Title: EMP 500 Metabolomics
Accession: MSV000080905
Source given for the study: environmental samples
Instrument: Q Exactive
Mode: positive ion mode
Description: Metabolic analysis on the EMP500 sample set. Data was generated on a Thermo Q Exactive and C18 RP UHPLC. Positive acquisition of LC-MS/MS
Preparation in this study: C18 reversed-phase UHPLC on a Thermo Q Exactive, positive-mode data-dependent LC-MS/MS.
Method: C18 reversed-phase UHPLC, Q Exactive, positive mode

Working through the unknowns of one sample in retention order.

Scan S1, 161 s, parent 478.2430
strong (>30%): 281.153 [C19H21O2+]
medium (5-30%): 282.156 239.107 [C16H15O2+] 225.091 [C15H13O2+] 211.075 [C14H11O2+] 187.112 [C13H15O+] 171.117 [C13H15+] 147.080 [C10H11O+] 145.049 [C6H9O4+] 133.065 [C9H9O+] 127.039 [C6H7O3+] 123.044 [C7H7O2+] 117.070 [C9H9+] 107.049 [C7H7O+] 99.044 [C5H7O2+] 97.028 [C5H5O2+] 85.028 [C4H5O2+] 59.050 [C3H7O+]
Tentatively Aceroside I, OCC1OC(Oc2ccc3cc2Oc2ccc(cc2)CCC(O)CCCC3)C(O)C(O)C1O or a related isomer (C25H32O8, [M+NH4]+). (p = 0.52).
Structure candidates for C25H32O8 [M+NH4]+, most likely first: 0.20 Aceroside I, OCC1OC(Oc2ccc3cc2Oc2ccc(cc2)CCC(O)CCCC3)C(O)C(O)C1O | 0.10 Aceroside B1, OCC1OC(Oc2ccc3cc2Oc2ccc(cc2)CCCCC(O)CC3)C(O)C(O)C1O | 0.03 OCC1OC(Oc2cc3ccc2Oc2ccc(cc2)CCC(O)CCCC3)C(O)C(O)C1O | 0.67 something else

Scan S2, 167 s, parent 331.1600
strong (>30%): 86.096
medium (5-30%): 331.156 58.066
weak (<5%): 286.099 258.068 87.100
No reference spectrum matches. Formula candidates: C22H20FN2+ (score 0.38, explains 75%). By mass alone: 86.096 C5H12N+, 58.066 C3H8N+. Often a marker: 86.096 (leucine or isoleucine immonium); isomers are possible.

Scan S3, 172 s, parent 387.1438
strong (>30%): 337.106 [C20H17O5+] 191.070 [C11H11O3+] 189.112 [C9H17O4+] 175.097 [C8H15O4+] 167.070 [C9H11O3+] 143.070 [C7H11O3+] 137.060 [C8H9O2+] 125.096 [C8H13O+] 111.080 [C7H11O+] 109.101 [C8H13+] 107.086 [C8H11+] 97.101 [C7H13+] 93.070 [C7H9+] 83.086 [C6H11+] 81.070 [C6H9+] 69.070 [C5H9+] 67.055 [C5H7+] 55.055 [C4H7+]
Composition C21H23O7+; not identified further. This scan alone may not settle the call. (p = 0.97)

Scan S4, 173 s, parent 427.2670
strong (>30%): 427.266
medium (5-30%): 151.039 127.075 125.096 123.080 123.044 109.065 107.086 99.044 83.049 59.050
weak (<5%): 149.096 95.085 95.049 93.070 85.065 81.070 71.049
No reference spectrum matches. No confident formula. By mass alone: 149.096 C10H13O+, 127.075 C7H11O2+, 125.096 C8H13O+, 123.080 C8H11O+, 123.044 C7H7O2+, 109.065 C7H9O+, 107.086 C8H11+, 99.044 C5H7O2+, 95.085 C7H11+, 95.049 C6H7O+, 93.070 C7H9+, 85.065 C5H9O+, 83.049 C5H7O+, 81.070 C6H9+, 71.049 C4H7O+, 59.050 C3H7O+.

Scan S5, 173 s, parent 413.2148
strong (>30%): 413.215 [C19H34NaO8+ (precursor)]
medium (5-30%): 211.094 [C9H16NaO4+] 209.117 [C12H17O3+] 197.079 [C8H14NaO4+] 183.102 [C10H15O3+] 143.107 [C8H15O2+] 127.112 [C8H15O+] 125.096 [C8H13O+] 123.080 [C8H11O+] 111.081 [C7H11O+] 109.065 [C7H9O+] 107.085 [C8H11+] 101.071 99.044 [C5H7O2+] 95.086 [C7H11+] 95.049 [C6H7O+] 81.070 [C6H9+] 71.049 [C4H7O+]
C19H34NaO8+; most likely C19H34O8 as [M+Na]+. No structure assigned. This scan alone may not settle the call. (p = 0.77)

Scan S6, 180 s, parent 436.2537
strong (>30%): 401.216 [C20H33O8+] 245.138 [C12H21O5+] 231.123 [C11H19O5+] 227.128 [C12H19O4+] 213.112 [C11H17O4+] 189.112 [C9H17O4+] 175.096 [C8H15O4+] 125.096 [C8H13O+] 97.101 [C7H13+] 83.086 [C6H11+]
medium (5-30%): 383.206 [C20H31O7+] 171.102 [C9H15O3+] 157.086 [C8H13O3+] 153.091 [C9H13O2+] 139.075 [C8H11O2+] 111.080 [C7H11O+] 107.085 [C8H11+] 55.055 [C4H7+]
Tentative composition C20H38NO9+.

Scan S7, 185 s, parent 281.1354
strong (>30%): 281.136 [C13H22NaO5+ (precursor)]
medium (5-30%): 263.164 135.080 [C9H11O+] 127.112 [C8H15O+] 125.096 [C8H13O+] 123.080 [C8H11O+] 121.101 [C9H13+] 119.085 [C9H11+] 111.080 [C7H11O+] 109.065 [C7H9O+] 107.085 [C8H11+] 99.044 [C5H7O2+] 95.085 [C7H11+] 95.049 [C6H7O+] 93.070 [C7H9+] 87.044 [C4H7O2+] 81.070 [C6H9+] 71.049 [C4H7O+]
Tentative composition C13H22NaO5+. This ion alone may not settle the call. (p = 0.86)

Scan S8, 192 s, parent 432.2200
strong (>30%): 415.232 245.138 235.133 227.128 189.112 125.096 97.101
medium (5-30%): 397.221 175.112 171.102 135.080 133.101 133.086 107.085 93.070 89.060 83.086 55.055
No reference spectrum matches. No confident formula. By mass alone: 171.102 C9H15O3+, 135.080 C9H11O+, 133.101 C10H13+, 133.086 C6H13O3+, 125.096 C8H13O+, 107.085 C8H11+, 97.101 C7H13+, 93.070 C7H9+, 89.060 C4H9O2+, 83.086 C6H11+, 55.055 C4H7+. Often a marker: 89.060 (polyethylene glycol unit); isomers are possible.

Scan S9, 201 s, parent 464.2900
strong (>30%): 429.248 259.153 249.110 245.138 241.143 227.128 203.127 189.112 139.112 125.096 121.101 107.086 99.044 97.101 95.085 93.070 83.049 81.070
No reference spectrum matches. No confident formula. By mass alone: 139.112 C9H15O+, 125.096 C8H13O+, 121.101 C9H13+, 107.086 C8H11+, 99.044 C5H7O2+, 97.101 C7H13+, 95.085 C7H11+, 93.070 C7H9+, 83.049 C5H7O+, 81.070 C6H9+.

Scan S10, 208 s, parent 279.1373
strong (>30%): 279.137 [C19H19O2+ (precursor)] 132.057 [C9H8O+•] 131.049 [C9H7O+] 107.049 [C7H7O+]
medium (5-30%): 261.184 237.091 [C16H13O2+] 225.091 [C15H13O2+] 149.133 133.065 [C9H9O+] 121.101 [C9H13+] 117.070 [C9H9+] 109.101 [C8H13+] 109.065 [C7H9O+] 107.085 [C8H11+] 103.054 [C8H7+] 95.085 [C7H11+] 93.070 [C7H9+] 81.070 [C6H9+]
Tentative composition C19H19O2+. (p = 0.68)

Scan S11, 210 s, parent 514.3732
strong (>30%): 461.332 167.107 [C10H15O2+] 155.107 [C9H15O2+] 153.091 [C9H13O2+] 147.117 [C11H15+] 143.107 [C8H15O2+] 133.101 [C10H13+] 127.112 [C8H15O+] 127.075 [C7H11O2+] 125.096 [C8H13O+] 123.080 [C8H11O+] 109.101 [C8H13+] 109.065 [C7H9O+] 107.086 [C8H11+] 99.044 [C5H7O2+] 95.086 [C7H11+] 93.070 [C7H9+] 85.065 [C5H9O+]
Tentative composition C28H52NO7+. This scan alone may not settle the call. (p = 0.79)

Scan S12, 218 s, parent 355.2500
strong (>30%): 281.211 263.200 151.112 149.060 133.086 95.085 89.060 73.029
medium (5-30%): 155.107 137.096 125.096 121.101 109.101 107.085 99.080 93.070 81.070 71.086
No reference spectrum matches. No confident formula. By mass alone: 155.107 C9H15O2+, 151.112 C10H15O+, 137.096 C9H13O+, 133.086 C6H13O3+, 125.096 C8H13O+, 121.101 C9H13+, 109.101 C8H13+, 107.085 C8H11+, 99.080 C6H11O+, 95.085 C7H11+, 93.070 C7H9+, 89.060 C4H9O2+, 81.070 C6H9+, 73.029 C3H5O2+, 71.086 C5H11+. Often a marker: 133.086 (polyethylene glycol unit), 89.060 (polyethylene glycol unit); isomers are possible.

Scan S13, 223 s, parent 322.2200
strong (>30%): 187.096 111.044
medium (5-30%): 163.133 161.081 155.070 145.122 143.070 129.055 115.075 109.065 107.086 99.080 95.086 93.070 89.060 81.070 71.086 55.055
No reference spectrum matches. No confident formula. By mass alone: 115.075 C6H11O2+, 111.044 C6H7O2+, 109.065 C7H9O+, 107.086 C8H11+, 99.080 C6H11O+, 95.086 C7H11+, 93.070 C7H9+, 89.060 C4H9O2+, 81.070 C6H9+, 71.086 C5H11+, 55.055 C4H7+. Often a marker: 89.060 (polyethylene glycol unit); isomers are possible.

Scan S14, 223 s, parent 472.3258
strong (>30%): 295.189 195.102 [C11H15O3+] 183.101 [C10H15O3+] 167.107 [C10H15O2+] 163.075 [C10H11O2+] 151.112 [C10H15O+] 133.101 [C10H13+] 125.096 [C8H13O+] 121.101 [C9H13+] 111.080 [C7H11O+] 109.101 [C8H13+] 107.085 [C8H11+] 99.044 [C5H7O2+] 95.085 [C7H11+] 93.070 [C7H9+] 83.049 [C5H7O+] 81.070 [C6H9+] 59.050 [C3H7O+]
C25H46NO7+; most likely C25H42O7 as [M+NH4]+. No structure assigned. This scan alone may not settle the call. (p = 0.87)

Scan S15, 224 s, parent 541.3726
strong (>30%): 209.153 [C13H21O2+] 155.107 [C9H15O2+] 153.091 [C9H13O2+] 149.096 [C10H13O+] 143.107 [C8H15O2+] 133.101 [C10H13+] 127.112 [C8H15O+] 125.096 [C8H13O+] 123.080 [C8H11O+] 121.101 [C9H13+] 109.101 [C8H13+] 109.065 [C7H9O+] 107.085 [C8H11+] 99.044 [C5H7O2+] 95.049 [C6H7O+] 93.070 [C7H9+] 71.049 [C4H7O+] 59.050 [C3H7O+]
Tentative composition C30H53O8+. (p = 0.56)

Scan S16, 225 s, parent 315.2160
strong (>30%): 149.060 [C9H9O2+] 139.075 [C8H11O2+] 125.096 [C8H13O+] 109.101 [C8H13+] 107.086 [C8H11+] 99.080 [C6H11O+] 97.101 [C7H13+] 95.086 [C7H11+] 93.070 [C7H9+] 81.070 [C6H9+] 71.086 [C5H11+] 67.054 [C5H7+]
medium (5-30%): 279.198 133.101 [C10H13+] 121.101 [C9H13+] 111.080 [C7H11O+] 83.086 [C6H11+] 69.070 [C5H9+]
C17H31O5+; most likely C17H30O5 as [M+H]+. No structure assigned. (p = 0.79)

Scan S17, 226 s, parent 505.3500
strong (>30%): 505.354 [C30H49O6+ (precursor)]
medium (5-30%): 317.173 143.106 [C8H15O2+] 133.101 [C10H13+] 127.112 [C8H15O+] 125.096 [C8H13O+] 121.101 [C9H13+] 119.086 [C9H11+] 109.101 [C8H13+] 109.065 [C7H9O+] 107.086 [C8H11+] 95.085 [C7H11+] 95.049 [C6H7O+] 93.070 [C7H9+] 89.060 81.070 [C6H9+] 71.049 [C4H7O+] 59.050 [C3H7O+]
Tentative composition C30H49O6+. This ion alone may not settle the call. (p = 0.69)

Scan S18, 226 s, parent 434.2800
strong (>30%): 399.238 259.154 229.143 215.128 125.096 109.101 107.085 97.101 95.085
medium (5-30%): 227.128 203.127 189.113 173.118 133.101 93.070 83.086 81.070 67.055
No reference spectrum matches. No confident formula. By mass alone: 133.101 C10H13+, 125.096 C8H13O+, 109.101 C8H13+, 107.085 C8H11+, 97.101 C7H13+, 95.085 C7H11+, 93.070 C7H9+, 83.086 C6H11+, 81.070 C6H9+, 67.055 C5H7+.

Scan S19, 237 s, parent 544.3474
strong (>30%): 59.050 [C3H7O+]
medium (5-30%): 165.128 [C11H17O+] 151.112 [C10H15O+] 147.117 [C11H15+] 143.107 [C8H15O2+] 133.101 [C10H13+] 127.112 [C8H15O+] 125.096 [C8H13O+] 109.101 [C8H13+] 109.065 [C7H9O+] 107.086 [C8H11+] 99.044 [C5H7O2+] 95.085 [C7H11+] 93.070 [C7H9+] 85.065 [C5H9O+] 83.049 [C5H7O+] 81.070 [C6H9+] 71.049 [C4H7O+]
C28H50NO9+; most likely C28H46O9 as [M+NH4]+. No structure assigned. (p = 0.81)

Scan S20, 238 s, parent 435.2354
strong (>30%): 233.115 [C12H18NaO3+] 225.110 [C10H18NaO4+]
medium (5-30%): 234.118 133.101 [C10H13+] 125.096 [C8H13O+] 123.081 [C8H11O+] 121.101 [C9H13+] 119.085 [C9H11+] 109.101 [C8H13+] 109.065 [C7H9O+] 107.085 [C8H11+] 99.044 [C5H7O2+] 97.064 [C6H9O+] 95.085 [C7H11+] 95.049 [C6H7O+] 93.070 [C7H9+] 81.070 [C6H9+] 59.050 [C3H7O+]
C22H36NaO7+; most likely C22H36O7 as [M+Na]+. No structure assigned. (p = 0.86)

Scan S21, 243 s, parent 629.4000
strong (>30%): 227.128 [C12H19O4+] 189.113 [C9H17O4+] 163.112 [C11H15O+] 153.091 [C9H13O2+] 151.112 [C10H15O+] 133.101 [C10H13+] 125.096 [C8H13O+] 123.080 [C8H11O+] 121.101 [C9H13+] 109.101 [C8H13+] 109.065 [C7H9O+] 107.086 [C8H11+] 99.044 [C5H7O2+] 97.101 [C7H13+] 95.085 [C7H11+] 93.070 [C7H9+] 81.070 [C6H9+] 59.050 [C3H7O+]
Tentative composition C32H57N2O10+. This ion alone may not settle the call. (p = 0.83)

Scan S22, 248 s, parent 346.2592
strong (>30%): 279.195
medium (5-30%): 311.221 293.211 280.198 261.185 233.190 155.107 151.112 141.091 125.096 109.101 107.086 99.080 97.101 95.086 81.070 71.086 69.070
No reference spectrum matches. Formula candidates: C18H36NO5+ (score 0.71, explains 96%). Assuming C18H36NO5+: fragments: 311.221 C18H31O4+, 293.211 C18H29O3+, 279.195 C17H27O3+, 261.185 C17H25O2+, 233.190 C16H25O+, 155.107 C9H15O2+, 151.112 C10H15O+, 141.091 C8H13O2+, 125.096 C8H13O+, 109.101 C8H13+, 107.086 C8H11+, 99.080 C6H11O+, 97.101 C7H13+, 95.086 C7H11+, 81.070 C6H9+, 71.086 C5H11+, 69.070 C5H9+. Mass differences fit H2O + NH3 to 311.221.

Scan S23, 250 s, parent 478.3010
strong (>30%): 259.154 [C13H23O5+] 203.128 [C10H19O4+] 189.112 [C9H17O4+] 125.096 [C8H13O+] 107.086 [C8H11+] 97.101 [C7H13+]
medium (5-30%): 443.264 [C23H39O8+] 227.128 [C12H19O4+] 165.091 [C10H13O2+] 153.091 [C9H13O2+] 135.080 [C9H11O+] 121.101 [C9H13+] 109.101 [C8H13+] 99.044 [C5H7O2+] 95.086 [C7H11+] 93.070 [C7H9+] 83.086 [C6H11+] 81.070 [C6H9+]
Tentative composition C23H44NO9+.

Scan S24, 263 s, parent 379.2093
strong (>30%): 225.110 [C10H18NaO4+]
medium (5-30%): 226.114 195.100 [C9H16NaO3+] 147.117 [C11H15+] 133.101 [C10H13+] 127.112 [C8H15O+] 125.096 [C8H13O+] 121.101 [C9H13+] 119.086 [C9H11+] 109.101 [C8H13+] 107.086 [C8H11+] 99.044 [C5H7O2+] 95.086 [C7H11+] 93.070 [C7H9+] 89.060 [C4H9O2+] 81.070 [C6H9+] 71.086 [C5H11+] 71.049 [C4H7O+]
Tentative composition C19H32NaO6+. This ion alone may not settle the call. (p = 0.68)

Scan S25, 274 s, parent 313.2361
strong (>30%): 281.211 [C17H29O3+] 263.200 [C17H27O2+]
medium (5-30%): 295.226 [C18H31O3+] 151.112 [C10H15O+] 121.101 [C9H13+] 109.101 [C8H13+] 107.086 [C8H11+] 99.080 [C6H11O+] 97.101 [C7H13+] 95.086 [C7H11+] 93.070 [C7H9+] 89.060 83.086 [C6H11+] 81.070 [C6H9+] 73.029 [C3H5O2+] 71.086 [C5H11+] 69.070 [C5H9+] 67.055 [C5H7+]
C18H33O4+; most likely C18H32O4 as [M+H]+. No structure assigned. (p = 0.73)
